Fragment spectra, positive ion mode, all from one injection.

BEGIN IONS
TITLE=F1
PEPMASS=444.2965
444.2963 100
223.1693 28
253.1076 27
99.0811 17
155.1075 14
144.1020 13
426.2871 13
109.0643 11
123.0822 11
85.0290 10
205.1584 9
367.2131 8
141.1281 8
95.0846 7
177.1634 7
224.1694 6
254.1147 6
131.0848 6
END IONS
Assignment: Tentative composition C23H42NO7+. Eluted at 270 s.
Assigned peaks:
  85.0290 C4H5O2+
  95.0846 C7H11+
  99.0811 C6H11O+
  109.0643 C7H9O+
  131.0848 C10H11+
  141.1281 C9H17O+
  144.1020 C7H14NO2+
  155.1075 C9H15O2+
  177.1634 C13H21+
  205.1584 C14H21O+
  223.1693 C14H23O2+
  367.2131 C20H31O6+
  426.2871 C23H40NO6+
  444.2963 precursor

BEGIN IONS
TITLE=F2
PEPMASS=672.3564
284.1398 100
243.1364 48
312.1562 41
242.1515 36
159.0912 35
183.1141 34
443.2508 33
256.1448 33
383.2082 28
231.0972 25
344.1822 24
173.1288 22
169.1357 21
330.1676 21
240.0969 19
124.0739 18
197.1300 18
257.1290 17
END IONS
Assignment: Formula: undetermined. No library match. Eluted at 275 s.

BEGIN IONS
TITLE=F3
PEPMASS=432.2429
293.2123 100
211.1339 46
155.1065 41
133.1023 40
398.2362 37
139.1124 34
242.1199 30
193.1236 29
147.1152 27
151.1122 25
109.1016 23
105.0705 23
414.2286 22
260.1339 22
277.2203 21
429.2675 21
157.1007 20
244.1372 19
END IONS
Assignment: Tentative composition C21H38NO6S+. Eluted at 275 s.
Assigned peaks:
  105.0705 C8H9+
  109.1016 C8H13+
  133.1023 C10H13+
  139.1124 C9H15O+
  151.1122 C10H15O+
  155.1065 C9H15O2+
  157.1007 C12H13+
  193.1236 C12H17O2+
  211.1339 C12H19O3+
  242.1199 C12H20NO2S+
  244.1372 C12H22NO2S+
  260.1339 C12H22NO3S+
  277.2203 C15H33O2S+
  414.2286 C21H36NO5S+

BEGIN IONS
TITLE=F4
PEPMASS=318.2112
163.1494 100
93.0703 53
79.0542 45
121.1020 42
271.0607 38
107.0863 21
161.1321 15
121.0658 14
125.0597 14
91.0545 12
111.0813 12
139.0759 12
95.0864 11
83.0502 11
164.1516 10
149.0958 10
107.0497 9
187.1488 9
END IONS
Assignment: Formula candidates: C16H32NO3S+ (score 0.63, explains 86%). If right, neutral C16H31NO3S, [M+H]+. If C16H32NO3S+: fragment formulas: 187.1488 C14H19+, 163.1494 C12H19+, 161.1321 C12H17+, 149.0958 C10H13O+, 139.0759 C8H11O2+, 125.0597 C7H9O2+, 121.1020 C9H13+, 121.0658 C8H9O+, 111.0813 C7H11O+, 107.0863 C8H11+, 107.0497 C7H7O+, 95.0864 C7H11+, 93.0703 C7H9+, 91.0545 C7H7+, 83.0502 C5H7O+, 79.0542 C6H7+. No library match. Eluted at 285 s.

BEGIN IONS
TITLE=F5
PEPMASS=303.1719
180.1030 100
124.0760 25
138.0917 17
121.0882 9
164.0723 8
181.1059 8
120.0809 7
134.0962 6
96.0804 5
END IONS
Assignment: Tentative composition C17H23N2O3+. Eluted at 288 s.
Assigned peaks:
  96.0804 C6H10N+
  120.0809 C8H10N+
  124.0760 C7H10NO+
  134.0962 C9H12N+
  138.0917 C8H12NO+
  164.0723 C9H10NO2+
  180.1030 C10H14NO2+

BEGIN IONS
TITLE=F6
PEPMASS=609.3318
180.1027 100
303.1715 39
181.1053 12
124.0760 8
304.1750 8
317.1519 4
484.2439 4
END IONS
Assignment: C33H45N4O7+; most likely C33H44N4O7 as [M+H]+. No structure assigned. Eluted at 289 s.
Assigned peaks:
  124.0760 C7H10NO+
  180.1027 C10H14NO2+
Possible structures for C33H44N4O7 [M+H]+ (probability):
  CCC1=C(C)C(Cc2[nH]c(Cc3[nH]c(CC4NC(=O)C(C)=C4CCO)c(C)c3CCC(=O)O)c(CCC(=O)O)c2C)NC1=O, p=0.30
  CC=C1C(=O)NC(Cc2[nH]c(Cc3[nH]c(=CC4NC(=O)C(C)C4CC)c(=CO)c3CCC(=O)O)c(CCC(=O)O)c2C)C1C, p=0.04
  CCC1C(=O)NC(Cc2[nH]c(Cc3[nH]c(C=C4NC(=O)C(C)C4CC)c(C)c3CCC(=O)O)c(CCC(=O)O)c2C)C1=CO, p=0.04
  not listed, p=0.62

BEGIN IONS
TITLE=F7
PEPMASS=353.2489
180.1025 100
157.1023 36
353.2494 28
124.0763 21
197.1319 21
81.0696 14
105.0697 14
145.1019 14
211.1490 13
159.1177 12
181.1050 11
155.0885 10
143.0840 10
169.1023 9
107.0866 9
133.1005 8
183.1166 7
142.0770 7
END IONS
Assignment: Composition C24H33O2+; not identified further. May be an in-source fragment. Eluted at 290 s.

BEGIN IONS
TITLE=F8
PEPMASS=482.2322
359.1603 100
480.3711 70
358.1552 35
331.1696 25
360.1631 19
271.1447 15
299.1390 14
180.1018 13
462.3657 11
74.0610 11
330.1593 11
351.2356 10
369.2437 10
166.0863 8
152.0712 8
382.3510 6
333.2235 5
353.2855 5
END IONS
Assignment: Tentative composition C26H32N3O6+. A better scan would help confirm this. Eluted at 290 s.
Assigned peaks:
  74.0610 C3H8NO+
  152.0712 C8H10NO2+
  166.0863 C9H12NO2+
  180.1018 C10H14NO2+
  271.1447 C16H19N2O2+
  299.1390 C17H19N2O3+
  330.1593 C21H20N3O+
  331.1696 C23H23O2+
  333.2235 C24H29O+
  351.2356 C24H31O2+
  359.1603 C19H23N2O5+

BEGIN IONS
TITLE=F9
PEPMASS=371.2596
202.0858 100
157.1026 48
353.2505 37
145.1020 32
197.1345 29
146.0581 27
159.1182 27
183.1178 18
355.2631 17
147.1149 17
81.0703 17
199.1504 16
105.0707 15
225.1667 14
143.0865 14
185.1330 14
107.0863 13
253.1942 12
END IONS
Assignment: C24H35O3+; most likely C24H38O5 as [M+H-2H2O]+. No structure assigned. Class: Steroids and steroid derivatives. Eluted at 290 s.
Assigned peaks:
  81.0703 C6H9+
  105.0707 C8H9+
  107.0863 C8H11+
  143.0865 C11H11+
  145.1020 C11H13+
  157.1026 C12H13+
  159.1182 C12H15+
  183.1178 C14H15+
  185.1330 C14H17+
  197.1345 C15H17+
  253.1942 C19H25+
  353.2505 C24H33O2+
Possible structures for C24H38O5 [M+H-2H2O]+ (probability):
  CC(CCC(=O)O)C1CCC2C3C(=CC(O)C12C)C1(C)CCC(O)CC1CC3O, p=0.12
  not listed, p=0.88

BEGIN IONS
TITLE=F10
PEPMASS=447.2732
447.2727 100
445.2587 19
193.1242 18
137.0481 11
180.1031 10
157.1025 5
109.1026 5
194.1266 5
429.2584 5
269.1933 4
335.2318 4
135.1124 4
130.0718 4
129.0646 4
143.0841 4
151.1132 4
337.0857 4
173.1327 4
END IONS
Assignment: Tentative composition C24H40NaO6+. Eluted at 293 s.

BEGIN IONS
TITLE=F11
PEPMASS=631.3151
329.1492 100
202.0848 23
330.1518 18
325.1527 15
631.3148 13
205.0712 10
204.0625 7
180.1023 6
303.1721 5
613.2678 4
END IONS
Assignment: Tentative composition C33H44N4NaO7+. Eluted at 293 s.
Assigned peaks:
  180.1023 C10H14NO2+
  631.3148 precursor
Possible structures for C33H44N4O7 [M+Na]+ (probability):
  CCC1=C(C)C(Cc2[nH]c(Cc3[nH]c(CC4NC(=O)C(C)=C4CCO)c(C)c3CCC(=O)O)c(CCC(=O)O)c2C)NC1=O, p=0.25
  not listed, p=0.75

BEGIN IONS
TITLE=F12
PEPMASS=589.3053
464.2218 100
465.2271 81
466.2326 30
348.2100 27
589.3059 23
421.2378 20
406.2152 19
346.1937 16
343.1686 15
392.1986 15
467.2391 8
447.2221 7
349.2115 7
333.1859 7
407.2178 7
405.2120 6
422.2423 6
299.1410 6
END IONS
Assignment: C33H41N4O6+; most likely C33H40N4O6 as [M+H]+. No structure assigned. Eluted at 298 s.
Assigned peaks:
  333.1859 C23H25O2+
  346.1937 C22H24N3O+
  405.2120 C20H29N4O5+
  447.2221 C22H31N4O6+
  465.2271 C28H33O6+
  467.2391 C28H35O6+
  589.3059 precursor
Possible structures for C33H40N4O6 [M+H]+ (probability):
  CC=C1C(=CC2=NC(=Cc3[nH]c(CC4NC(=O)C(CC)=C4C)c(C)c3CCC(=O)O)C(CCC(=O)O)=C2C)NC(=O)C1C (in silico), p=0.13
  not listed, p=0.87

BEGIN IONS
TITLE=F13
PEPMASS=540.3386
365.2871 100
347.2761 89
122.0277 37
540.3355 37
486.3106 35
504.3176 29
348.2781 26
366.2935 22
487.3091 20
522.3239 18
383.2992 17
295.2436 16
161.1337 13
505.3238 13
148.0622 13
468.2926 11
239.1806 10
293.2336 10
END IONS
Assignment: Tentative composition C29H50NO6S+. Eluted at 302 s.
Assigned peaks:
  122.0277 C3H8NO2S+
  161.1337 C12H17+
  293.2336 C15H33O5+
  383.2992 C23H43O2S+
  468.2926 C29H42NO2S+
  487.3091 C26H47O6S+
  504.3176 C29H46NO4S+
  522.3239 C29H48NO5S+
  540.3355 precursor

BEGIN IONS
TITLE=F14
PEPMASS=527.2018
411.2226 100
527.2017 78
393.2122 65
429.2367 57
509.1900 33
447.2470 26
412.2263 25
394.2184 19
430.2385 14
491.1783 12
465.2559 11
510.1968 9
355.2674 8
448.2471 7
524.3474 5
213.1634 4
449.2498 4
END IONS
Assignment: Mass differences fit H2O to 509.1900, 2 H2O to 491.1783, SO3 to 447.2470. Formula candidates: C31H31N2O4S+ (score 0.43, explains 81%). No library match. Eluted at 306 s.

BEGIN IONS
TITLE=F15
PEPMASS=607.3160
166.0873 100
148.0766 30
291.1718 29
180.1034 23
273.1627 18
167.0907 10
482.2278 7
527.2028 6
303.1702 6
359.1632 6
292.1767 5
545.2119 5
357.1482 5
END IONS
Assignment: C33H43N4O7+; most likely C33H42N4O7 as [M+H]+. No structure assigned. Eluted at 306 s.
Assigned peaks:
  148.0766 C9H10NO+
  166.0873 C9H12NO2+
  180.1034 C10H14NO2+
  273.1627 C21H21+
  303.1702 C17H23N2O3+
  482.2278 C26H32N3O6+

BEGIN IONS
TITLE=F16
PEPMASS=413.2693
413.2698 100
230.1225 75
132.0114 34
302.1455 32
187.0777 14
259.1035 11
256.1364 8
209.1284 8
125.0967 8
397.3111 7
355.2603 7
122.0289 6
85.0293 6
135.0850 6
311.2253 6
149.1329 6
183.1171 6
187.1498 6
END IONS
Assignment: Tentative composition C24H38NaO4+. A better scan would help confirm this. Some main peaks are unassigned, so the spectrum may be mixed. Eluted at 307 s.

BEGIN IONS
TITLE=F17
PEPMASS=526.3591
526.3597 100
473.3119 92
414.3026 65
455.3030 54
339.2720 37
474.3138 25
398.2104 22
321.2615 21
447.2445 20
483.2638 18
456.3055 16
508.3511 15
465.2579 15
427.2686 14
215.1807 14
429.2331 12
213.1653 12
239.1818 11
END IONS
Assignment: Tentative composition C29H52NO5S+. A better scan would help confirm this. Eluted at 309 s.
Assigned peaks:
  215.1807 C16H23+
  339.2720 C21H39OS+
  427.2686 C27H39O2S+
  473.3119 C29H45O3S+
  526.3597 precursor

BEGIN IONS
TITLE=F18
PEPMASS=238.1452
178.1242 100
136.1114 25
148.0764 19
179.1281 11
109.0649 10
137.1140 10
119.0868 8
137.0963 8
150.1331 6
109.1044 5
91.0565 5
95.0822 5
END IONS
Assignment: C13H20NO3+; most likely C13H19NO3 as [M+H]+. No structure assigned. Eluted at 319 s.
Assigned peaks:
  109.0649 C7H9O+
  119.0868 C9H11+
  136.1114 C9H14N+
  137.0963 C9H13O+
  148.0764 C9H10NO+
  178.1242 C11H16NO+

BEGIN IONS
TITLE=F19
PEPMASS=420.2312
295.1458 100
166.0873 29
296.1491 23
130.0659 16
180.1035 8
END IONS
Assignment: Tentative composition C25H30N3O3+. Eluted at 323 s.
Assigned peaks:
  130.0659 C9H8N+
  166.0873 C9H12NO2+
  180.1035 C10H14NO2+

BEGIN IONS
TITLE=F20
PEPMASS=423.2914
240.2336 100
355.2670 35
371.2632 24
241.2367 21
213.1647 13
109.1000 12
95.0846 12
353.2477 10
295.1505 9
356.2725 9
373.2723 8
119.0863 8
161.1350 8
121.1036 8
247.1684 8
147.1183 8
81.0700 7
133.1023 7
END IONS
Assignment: Small ions: 119.0863 C9H11+, 81.0700 C6H9+. Formula: undetermined. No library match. Eluted at 331 s.

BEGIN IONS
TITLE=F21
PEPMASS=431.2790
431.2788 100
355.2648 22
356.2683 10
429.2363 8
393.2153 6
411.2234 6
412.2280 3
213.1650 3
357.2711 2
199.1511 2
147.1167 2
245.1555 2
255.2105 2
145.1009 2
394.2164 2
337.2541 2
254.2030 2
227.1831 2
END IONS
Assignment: Composition C24H40NaO5+; not identified further. A better scan would help confirm this. Eluted at 332 s.
Assigned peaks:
  145.1009 C11H13+
  147.1167 C11H15+
  213.1650 C16H21+
  245.1555 C16H21O2+
  337.2541 C24H33O+
  355.2648 C24H35O2+
  431.2788 precursor

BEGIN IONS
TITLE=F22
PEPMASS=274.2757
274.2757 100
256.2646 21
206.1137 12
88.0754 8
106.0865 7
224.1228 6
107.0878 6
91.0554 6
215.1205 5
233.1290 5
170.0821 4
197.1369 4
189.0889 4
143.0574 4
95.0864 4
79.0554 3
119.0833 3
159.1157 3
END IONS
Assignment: Tentative composition C16H36NO2+. Eluted at 332 s.

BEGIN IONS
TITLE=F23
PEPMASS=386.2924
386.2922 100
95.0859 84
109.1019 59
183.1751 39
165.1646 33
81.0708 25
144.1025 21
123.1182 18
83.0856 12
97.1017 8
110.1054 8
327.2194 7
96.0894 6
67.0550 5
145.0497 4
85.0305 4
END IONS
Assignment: C21H40NO5+; most likely C21H39NO5 as [M+H]+. No structure assigned. Eluted at 338 s.
Assigned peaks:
  67.0550 C5H7+
  81.0708 C6H9+
  83.0856 C6H11+
  95.0859 C7H11+
  97.1017 C7H13+
  109.1019 C8H13+
  123.1182 C9H15+
  144.1025 C7H14NO2+
  145.0497 C6H9O4+
  165.1646 C12H21+
  183.1751 C12H23O+
  327.2194 C18H31O5+
  386.2922 precursor

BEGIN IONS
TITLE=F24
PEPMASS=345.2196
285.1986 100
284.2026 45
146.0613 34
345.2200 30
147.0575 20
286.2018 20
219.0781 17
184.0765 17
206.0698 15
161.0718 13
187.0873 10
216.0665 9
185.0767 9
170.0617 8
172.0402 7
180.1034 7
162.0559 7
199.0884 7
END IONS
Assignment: C20H29N2O3+; most likely C20H28N2O3 as [M+H]+. No structure assigned. Eluted at 340 s.
Assigned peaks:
  146.0613 C9H8NO+
  161.0718 C9H9N2O+
  162.0559 C9H8NO2+
  170.0617 C11H8NO+
  172.0402 C10H6NO2+
  180.1034 C10H14NO2+
  184.0765 C12H10NO+
  187.0873 C11H11N2O+
  199.0884 C12H11N2O+
  216.0665 C12H10NO3+
  219.0781 C11H11N2O3+
  284.2026 C19H26NO+
  285.1986 C18H25N2O+
  345.2200 precursor

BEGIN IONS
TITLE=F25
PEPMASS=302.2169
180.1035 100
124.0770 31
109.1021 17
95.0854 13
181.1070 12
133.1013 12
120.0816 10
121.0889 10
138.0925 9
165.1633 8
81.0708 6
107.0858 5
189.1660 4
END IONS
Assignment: Tentative composition C16H32NO2S+. A better scan would help confirm this. Eluted at 341 s.

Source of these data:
Species: Acinonyx jubatus
Instrument: maXis
Preparation in this study: Dried feces extracted with methanol-water (1:1); sulfadimethoxine internal standard; C18 reverse-phase UHPLC with Bruker maXis Impact HD, positive ESI, data-dependent MS/MS.
This injection: material: feces; health: healthy; treatment: original diet (Special Beef); method: C18 positive ESI maXis
Dataset: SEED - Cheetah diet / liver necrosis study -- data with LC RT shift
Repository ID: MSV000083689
